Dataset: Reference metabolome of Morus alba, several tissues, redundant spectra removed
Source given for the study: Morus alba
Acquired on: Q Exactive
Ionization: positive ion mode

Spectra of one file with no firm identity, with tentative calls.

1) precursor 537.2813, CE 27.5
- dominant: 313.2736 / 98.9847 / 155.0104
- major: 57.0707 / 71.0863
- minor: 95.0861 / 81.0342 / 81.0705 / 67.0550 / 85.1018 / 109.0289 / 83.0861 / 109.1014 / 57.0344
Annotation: Fragments with one fitting formula: 109.1014 C8H13+, 109.0289 C6H5O2+, 95.0861 C7H11+, 85.1018 C6H13+, 83.0861 C6H11+. Candidate ion formulas, none certain: C25H46O10P+ (63% of fragment height).

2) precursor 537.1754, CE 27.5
- dominant: 163.0390 [C9H7O3+] / 181.0495 [C9H9O4+]
- minor: 343.0811 [C18H15O7+] / 325.0706 [C18H13O6+] / 317.1015 [C17H17O6+] / 299.0909 / 281.0806 [C17H13O4+] / 361.0904
- trace: 123.0441 [C7H7O2+] / 205.0496 [C11H9O4+] / 79.0547 / 69.0342 / 107.0495 / 229.0862
Annotation: Best ion formula, uncertain: C29H29O10+.

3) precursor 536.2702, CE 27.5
- dominant: 95.0860 [C7H11+]
- major: 207.1382 [C13H19O2+] / 127.0755 [C7H11O2+] / 85.0290 [C4H5O2+] / 69.0343 [C4H5O+] / 115.0392 [C5H7O3+] / 97.0288 [C5H5O2+]
- minor: 67.0551 [C5H7+] / 161.1326 [C12H17+] / 133.0496 [C5H9O4+] / 119.0860 [C9H11+] / 85.0652 [C5H9O+] / 70.0659 [C4H8N+] / 87.0444 [C4H7O2+]
Annotation: Best ion formula, uncertain: C24H42NO12+.
Structure candidates for C24H38O12 [M+NH4]+, most likely first: CC(=O)C=CC12OC1(C)CC(OC1OC(COC3OCC(O)(CO)C3O)C(O)C(O)C1O)CC2(C)C: 10% | other: 90%

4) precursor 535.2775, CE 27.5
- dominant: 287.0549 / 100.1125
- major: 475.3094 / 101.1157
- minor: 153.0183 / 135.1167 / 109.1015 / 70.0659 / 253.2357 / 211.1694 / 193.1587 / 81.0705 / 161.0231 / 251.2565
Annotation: Fragments with one fitting formula: 135.1167 C10H15+, 109.1015 C8H13+, 100.1125 C6H14N+.

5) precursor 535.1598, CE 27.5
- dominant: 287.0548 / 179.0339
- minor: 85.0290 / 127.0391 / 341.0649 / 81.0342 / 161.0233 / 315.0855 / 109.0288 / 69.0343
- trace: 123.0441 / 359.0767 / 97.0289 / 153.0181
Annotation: Fragments with one fitting formula: 127.0391 C6H7O3+, 109.0288 C6H5O2+, 85.0290 C4H5O2+.

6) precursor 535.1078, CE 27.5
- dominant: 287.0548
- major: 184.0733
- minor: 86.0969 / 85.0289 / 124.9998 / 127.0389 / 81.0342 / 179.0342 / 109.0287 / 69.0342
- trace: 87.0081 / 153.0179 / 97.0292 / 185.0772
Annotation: Fragments with one fitting formula: 127.0389 C6H7O3+, 109.0287 C6H5O2+, 86.0969 C5H12N+, 85.0289 C4H5O2+.

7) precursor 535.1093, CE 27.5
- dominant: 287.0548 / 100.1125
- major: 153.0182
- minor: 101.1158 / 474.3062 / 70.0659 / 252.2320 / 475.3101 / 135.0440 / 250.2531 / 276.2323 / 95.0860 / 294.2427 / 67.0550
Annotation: Fragments with one fitting formula: 100.1125 C6H14N+, 95.0860 C7H11+.

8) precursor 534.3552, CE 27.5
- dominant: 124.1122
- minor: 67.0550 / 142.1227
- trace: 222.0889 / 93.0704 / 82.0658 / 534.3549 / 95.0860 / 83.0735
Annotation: Candidate ion formulas, none certain: C27H53NO7P+ (85% of fragment height). The first would be C27H52NO7P as [M+H]+. Assuming C27H53NO7P+: peaks explained: 142.1227 C8H16NO+, 124.1122 C8H14N+, 67.0550 C5H7+.
